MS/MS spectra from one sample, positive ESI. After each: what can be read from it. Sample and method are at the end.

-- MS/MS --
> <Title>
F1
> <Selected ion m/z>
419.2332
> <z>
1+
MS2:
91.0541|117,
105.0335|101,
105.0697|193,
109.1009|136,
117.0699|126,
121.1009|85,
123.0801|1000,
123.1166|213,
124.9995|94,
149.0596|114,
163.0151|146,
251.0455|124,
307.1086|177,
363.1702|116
Formula candidates: C26H31N2O3+ (87% of fragment height). Neutral losses: C4H8 to 363.1702. Fragments with one fitting formula: 123.1166 C9H15+, 121.1009 C9H13+, 117.0699 C9H9+, 109.1009 C8H13+, 105.0697 C8H9+, 91.0541 C7H7+. Elutes at 1257 s.

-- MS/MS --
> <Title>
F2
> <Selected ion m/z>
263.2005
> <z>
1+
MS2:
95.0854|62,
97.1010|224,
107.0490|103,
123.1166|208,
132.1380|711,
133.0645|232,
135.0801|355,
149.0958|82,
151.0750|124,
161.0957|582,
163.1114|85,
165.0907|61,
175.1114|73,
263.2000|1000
Ion C17H27O2+, likely [M+H]+ of C17H26O2; structure open. Elutes at 1376 s.

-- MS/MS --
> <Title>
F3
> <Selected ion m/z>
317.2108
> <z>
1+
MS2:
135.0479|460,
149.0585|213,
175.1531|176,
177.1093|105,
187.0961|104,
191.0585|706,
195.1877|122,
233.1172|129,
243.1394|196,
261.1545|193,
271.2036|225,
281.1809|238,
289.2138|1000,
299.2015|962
The ion is C20H29O3+. Elutes at 1301 s.

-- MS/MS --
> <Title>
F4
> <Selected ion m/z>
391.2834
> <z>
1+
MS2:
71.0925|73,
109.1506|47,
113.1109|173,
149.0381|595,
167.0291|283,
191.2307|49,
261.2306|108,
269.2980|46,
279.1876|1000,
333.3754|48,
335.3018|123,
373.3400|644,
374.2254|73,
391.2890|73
Tentative composition C24H39O4+. This scan alone may not settle the call. Some main peaks are unassigned, so the spectrum may be mixed. Elutes at 1398 s.

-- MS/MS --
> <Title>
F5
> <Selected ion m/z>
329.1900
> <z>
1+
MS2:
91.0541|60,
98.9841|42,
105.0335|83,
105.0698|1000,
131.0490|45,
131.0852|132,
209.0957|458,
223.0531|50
Ion C24H25O+, likely [M+H]+ of C24H24O; structure open. Elutes at 1228 s.
Ranked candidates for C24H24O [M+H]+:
  CC(CC(CC(=O)c1ccccc1)c1ccccc1)c1ccccc1 (in silico): 0.15
  something else: 0.85

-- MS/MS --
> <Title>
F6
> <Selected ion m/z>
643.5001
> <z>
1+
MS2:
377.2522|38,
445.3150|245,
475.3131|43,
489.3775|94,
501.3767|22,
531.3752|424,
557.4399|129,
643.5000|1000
Formula candidates: C34H67N4O7+ (91% of fragment height). Elutes at 1392 s.

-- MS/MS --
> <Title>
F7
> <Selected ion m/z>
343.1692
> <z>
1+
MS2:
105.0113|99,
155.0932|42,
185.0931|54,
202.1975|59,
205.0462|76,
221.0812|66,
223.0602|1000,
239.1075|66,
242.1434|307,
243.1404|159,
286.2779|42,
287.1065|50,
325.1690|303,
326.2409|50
Tentative composition C24H23O2+. This scan alone may not settle the call. Some main peaks are unassigned, so the spectrum may be mixed. Elutes at 1237 s.

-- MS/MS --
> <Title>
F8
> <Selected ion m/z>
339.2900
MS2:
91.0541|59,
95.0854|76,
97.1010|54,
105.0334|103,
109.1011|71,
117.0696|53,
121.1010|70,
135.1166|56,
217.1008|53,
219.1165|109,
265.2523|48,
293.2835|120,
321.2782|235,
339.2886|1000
Tentatively the lipid MG 18:1 (C21H40O4, [M+H-H2O]+). This scan alone may not settle the call. Elutes at 1319 s.

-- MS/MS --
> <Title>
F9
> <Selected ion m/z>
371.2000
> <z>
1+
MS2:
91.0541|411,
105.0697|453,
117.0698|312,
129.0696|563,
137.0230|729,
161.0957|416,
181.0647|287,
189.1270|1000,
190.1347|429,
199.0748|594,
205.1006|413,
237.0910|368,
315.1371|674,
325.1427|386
Formula candidates: C18H31N2O4S+ (95% of fragment height). Neutral losses: C4H8 to 315.1371. Fragments with one fitting formula: 129.0696 C10H9+, 117.0698 C9H9+, 105.0697 C8H9+, 91.0541 C7H7+. Elutes at 1228 s.

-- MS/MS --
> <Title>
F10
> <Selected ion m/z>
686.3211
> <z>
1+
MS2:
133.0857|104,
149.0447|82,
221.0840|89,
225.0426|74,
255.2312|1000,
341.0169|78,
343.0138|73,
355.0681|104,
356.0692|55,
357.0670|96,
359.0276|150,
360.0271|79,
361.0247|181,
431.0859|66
Formula candidates: C29H52NO17+ (96% of fragment height). Elutes at 1244 s.

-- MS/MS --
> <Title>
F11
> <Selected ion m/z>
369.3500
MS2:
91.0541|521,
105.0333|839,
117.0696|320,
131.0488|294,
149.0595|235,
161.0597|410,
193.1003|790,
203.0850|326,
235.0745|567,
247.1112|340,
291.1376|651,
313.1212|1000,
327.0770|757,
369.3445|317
Fragments with one fitting formula: 117.0696 C9H9+, 91.0541 C7H7+. Elutes at 1221 s.

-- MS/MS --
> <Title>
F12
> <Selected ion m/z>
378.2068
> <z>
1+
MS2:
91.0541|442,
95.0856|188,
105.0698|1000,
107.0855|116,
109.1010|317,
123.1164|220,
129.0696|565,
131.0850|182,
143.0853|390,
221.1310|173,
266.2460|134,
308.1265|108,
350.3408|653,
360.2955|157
Tentative composition C24H28NO3+. This scan alone may not settle the call. Elutes at 1250 s.

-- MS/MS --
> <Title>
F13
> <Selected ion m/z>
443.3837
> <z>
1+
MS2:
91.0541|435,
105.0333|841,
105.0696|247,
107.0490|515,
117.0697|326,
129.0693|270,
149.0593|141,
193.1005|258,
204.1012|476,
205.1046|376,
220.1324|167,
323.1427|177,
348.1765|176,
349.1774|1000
Fragments with one fitting formula: 129.0693 C10H9+, 117.0697 C9H9+, 105.0696 C8H9+, 91.0541 C7H7+. Elutes at 1278 s.

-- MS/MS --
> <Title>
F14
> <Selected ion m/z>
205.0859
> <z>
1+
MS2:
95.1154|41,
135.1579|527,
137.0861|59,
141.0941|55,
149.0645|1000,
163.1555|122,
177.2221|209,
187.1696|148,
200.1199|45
The ion is C12H13O3+. This scan alone may not settle the call. Some main peaks are unassigned, so the spectrum may be mixed. Elutes at 1329 s.

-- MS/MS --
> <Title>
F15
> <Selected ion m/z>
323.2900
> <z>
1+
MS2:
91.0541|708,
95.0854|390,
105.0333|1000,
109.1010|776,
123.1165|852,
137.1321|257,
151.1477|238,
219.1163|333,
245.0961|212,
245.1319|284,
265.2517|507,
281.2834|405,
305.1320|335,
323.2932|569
Fragments with one fitting formula: 123.1165 C9H15+, 109.1010 C8H13+, 95.0854 C7H11+, 91.0541 C7H7+. Elutes at 1377 s.

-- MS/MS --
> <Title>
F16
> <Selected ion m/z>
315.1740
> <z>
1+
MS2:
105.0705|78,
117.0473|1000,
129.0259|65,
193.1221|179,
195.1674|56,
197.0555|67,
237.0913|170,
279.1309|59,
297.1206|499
Tentative composition C23H23O+. This scan alone may not settle the call. Some main peaks are unassigned, so the spectrum may be mixed. Elutes at 1218 s.

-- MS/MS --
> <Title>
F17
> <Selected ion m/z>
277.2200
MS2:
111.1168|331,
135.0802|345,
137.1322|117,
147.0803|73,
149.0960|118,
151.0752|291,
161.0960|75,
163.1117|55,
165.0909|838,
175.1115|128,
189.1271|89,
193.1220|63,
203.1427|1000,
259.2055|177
No confident match or formula. Elutes at 1382 s.

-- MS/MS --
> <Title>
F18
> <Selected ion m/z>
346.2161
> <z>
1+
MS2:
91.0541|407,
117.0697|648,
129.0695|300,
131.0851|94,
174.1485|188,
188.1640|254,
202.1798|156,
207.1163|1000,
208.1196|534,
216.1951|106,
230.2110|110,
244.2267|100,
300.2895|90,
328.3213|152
Formula candidates: C16H32N3O3S+ (77% of fragment height). Fragments with one fitting formula: 131.0851 C10H11+, 129.0695 C10H9+, 117.0697 C9H9+, 91.0541 C7H7+. Elutes at 1271 s.

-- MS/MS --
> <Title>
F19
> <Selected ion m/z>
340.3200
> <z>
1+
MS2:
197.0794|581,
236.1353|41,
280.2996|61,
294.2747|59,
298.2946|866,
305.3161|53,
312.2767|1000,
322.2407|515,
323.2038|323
Tentative composition C21H42NO2+. Some main peaks are unassigned, so the spectrum may be mixed. Elutes at 1411 s.

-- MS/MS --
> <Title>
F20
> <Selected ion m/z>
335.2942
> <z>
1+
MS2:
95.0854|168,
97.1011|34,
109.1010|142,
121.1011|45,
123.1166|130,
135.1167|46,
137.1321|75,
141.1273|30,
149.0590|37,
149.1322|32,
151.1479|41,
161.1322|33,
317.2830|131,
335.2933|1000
Ion C22H39O2+, likely [M+H]+ of C22H38O2; structure open. Likely class: Fatty Acyls. Elutes at 1385 s.

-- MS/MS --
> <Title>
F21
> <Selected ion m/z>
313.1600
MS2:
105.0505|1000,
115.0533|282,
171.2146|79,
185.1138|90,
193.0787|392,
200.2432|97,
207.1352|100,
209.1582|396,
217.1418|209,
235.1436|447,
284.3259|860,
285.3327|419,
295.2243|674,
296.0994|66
The ion is C23H21O+. This scan alone may not settle the call. Some main peaks are unassigned, so the spectrum may be mixed. Elutes at 1262 s.

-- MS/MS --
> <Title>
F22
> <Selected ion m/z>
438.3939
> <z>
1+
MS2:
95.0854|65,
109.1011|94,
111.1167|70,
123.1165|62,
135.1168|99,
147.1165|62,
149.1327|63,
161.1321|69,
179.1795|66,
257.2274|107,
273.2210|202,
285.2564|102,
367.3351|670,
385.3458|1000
Ion C27H52NO3+, likely [M+NH4]+ of C27H48O3; structure open. Likely class: Steroids and steroid derivatives. Elutes at 1300 s.
Ranked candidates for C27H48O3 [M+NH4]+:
  Cholestane-3,5,6-triol, CC(C)CCCC(C)C1CCC2C3CC(O)C4(O)CC(O)CCC4(C)C3CCC12C: 0.07
  5beta-Cholestane-3beta,7alpha,25-triol, CC(CCCC(C)(C)O)C1CCC2C3C(O)CC4CC(O)CCC4(C)C3CCC12C: 0.04
  5beta-cholestane-3alpha,7alpha,12alpha-triol, CC(C)CCCC(C)C1CCC2C3C(O)CC4CC(O)CCC4(C)C3CC(O)C12C: 0.04
  something else: 0.85

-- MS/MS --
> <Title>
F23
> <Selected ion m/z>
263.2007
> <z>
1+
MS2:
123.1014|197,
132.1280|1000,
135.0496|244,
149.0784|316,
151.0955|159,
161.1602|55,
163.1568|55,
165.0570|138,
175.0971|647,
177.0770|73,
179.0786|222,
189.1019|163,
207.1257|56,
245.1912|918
The ion is C17H27O2+. This scan alone may not settle the call. Some main peaks are unassigned, so the spectrum may be mixed. Elutes at 1247 s.

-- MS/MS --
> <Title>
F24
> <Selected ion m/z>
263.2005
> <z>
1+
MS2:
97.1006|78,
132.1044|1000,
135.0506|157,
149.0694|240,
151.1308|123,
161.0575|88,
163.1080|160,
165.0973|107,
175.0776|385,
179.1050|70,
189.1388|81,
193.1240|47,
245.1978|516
The ion is C17H27O2+. This scan alone may not settle the call. Some main peaks are unassigned, so the spectrum may be mixed. Elutes at 1308 s.

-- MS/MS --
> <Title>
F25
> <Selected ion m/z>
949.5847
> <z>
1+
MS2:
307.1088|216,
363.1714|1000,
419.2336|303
Tentative composition C56H87O8P2+. Elutes at 1288 s.
Ranked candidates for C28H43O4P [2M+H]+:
  bis(2,4-ditert-butylphenyl) hydrogen phosphate, CC(C)(C)c1ccc(OP(=O)(O)Oc2ccc(C(C)(C)C)cc2C(C)(C)C)c(C(C)(C)C)c1: 0.30
  bis(2,6-ditert-butylphenyl) hydrogen phosphate, CC(C)(C)c1cccc(C(C)(C)C)c1OP(=O)(O)Oc1c(C(C)(C)C)cccc1C(C)(C)C: 0.06
  bis(2,3-ditert-butylphenyl) hydrogen phosphate, CC(C)(C)c1cccc(OP(=O)(O)Oc2cccc(C(C)(C)C)c2C(C)(C)C)c1C(C)(C)C: 0.03
  something else: 0.61

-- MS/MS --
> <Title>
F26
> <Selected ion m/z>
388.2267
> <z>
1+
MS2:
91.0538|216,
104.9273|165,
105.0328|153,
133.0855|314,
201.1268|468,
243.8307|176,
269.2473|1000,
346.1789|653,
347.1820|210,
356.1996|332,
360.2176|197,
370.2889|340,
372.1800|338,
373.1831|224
Tentative composition C26H30NO2+. This scan alone may not settle the call. Elutes at 1231 s.

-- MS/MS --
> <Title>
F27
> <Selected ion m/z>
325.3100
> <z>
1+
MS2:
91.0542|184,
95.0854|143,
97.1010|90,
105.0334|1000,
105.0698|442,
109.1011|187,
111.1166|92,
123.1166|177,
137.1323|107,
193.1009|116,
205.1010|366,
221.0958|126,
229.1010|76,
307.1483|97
The ion is C21H41O2+. Elutes at 1405 s.

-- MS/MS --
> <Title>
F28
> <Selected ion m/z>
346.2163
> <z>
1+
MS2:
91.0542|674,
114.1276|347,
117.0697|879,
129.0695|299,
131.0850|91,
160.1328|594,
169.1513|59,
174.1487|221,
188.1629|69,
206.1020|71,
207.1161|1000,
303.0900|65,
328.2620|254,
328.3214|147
Formula candidates: C24H28NO+ (51% of fragment height). Top candidate: [M+H]+ of C24H27NO. Fragments with one fitting formula: 131.0850 C10H11+, 129.0695 C10H9+, 117.0697 C9H9+, 114.1276 C7H16N+, 91.0542 C7H7+. Elutes at 1329 s.

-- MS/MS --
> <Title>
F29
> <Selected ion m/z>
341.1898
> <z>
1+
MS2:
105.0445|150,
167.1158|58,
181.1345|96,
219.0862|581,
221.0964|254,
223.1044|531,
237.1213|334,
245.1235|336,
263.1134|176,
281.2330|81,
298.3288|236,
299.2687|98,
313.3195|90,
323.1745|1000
Tentative composition C25H25O+. This scan alone may not settle the call. Some main peaks are unassigned, so the spectrum may be mixed. Elutes at 1299 s.

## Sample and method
Sample origin: Homo sapiens
Acquired on: LTQ Orbitrap Velos
Time: 48 h
Treatment: mock infection
Extract: MPLEx chloroform/methanol, lipid phase
Method: lipidomics, positive mode, LC-MS/MS, LTQ Orbitrap Velos
Material: primary human airway epithelial cells
Dataset: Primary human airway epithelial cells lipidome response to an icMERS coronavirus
